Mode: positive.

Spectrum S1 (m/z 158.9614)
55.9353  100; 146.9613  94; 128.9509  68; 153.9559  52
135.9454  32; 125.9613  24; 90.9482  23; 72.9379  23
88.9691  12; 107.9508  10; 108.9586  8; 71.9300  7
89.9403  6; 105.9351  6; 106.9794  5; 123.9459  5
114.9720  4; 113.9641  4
Reads as inorganic or metal-containing ion. Eluted at 388 s.

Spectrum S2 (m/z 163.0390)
163.0389  100 [C9H7O3+ (precursor)]; 135.0441  18 [C8H7O2+]; 133.0285  14 [C8H5O2+]; 84.9599  5
100.0791  4; 123.0809  4; 79.9249  3; 59.0199  3
The ion is C9H7O3+. Eluted at 388 s.
Structure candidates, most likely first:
3-hydroxy-4-methoxy-3H-2-benzofuran-1-one, COc1cccc2c1C(O)OC2=O as [M+H-H2O]+, p=0.20
2-benzofuran-1-yl formate, O=COc1occ2ccccc12 as [M+H]+, p=0.03
something else, p=0.77

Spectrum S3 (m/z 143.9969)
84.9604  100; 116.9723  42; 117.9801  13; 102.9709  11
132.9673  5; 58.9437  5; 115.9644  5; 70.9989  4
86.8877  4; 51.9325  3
Reads as inorganic or metal-containing ion. Eluted at 389 s.

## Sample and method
Species: Pueraria montana var. lobata
Instrument: orbitrap Q-Exactive focus
Preparation in this study: Freeze-dried aqueous decoction of roots dissolved in KBR buffer (200 µg/mL), exposed to jejunum in Ussing chambers for 100 min; UHPLC BEH C18, water/acetonitrile with formic acid, Q-Exactive Focus, positive MS/MS.
This injection: material: extract stock solution in buffer; time: 0 min; treatment: no jejunum exposure
Dataset: 2107 absorption Pueraria montana lobata
Accession: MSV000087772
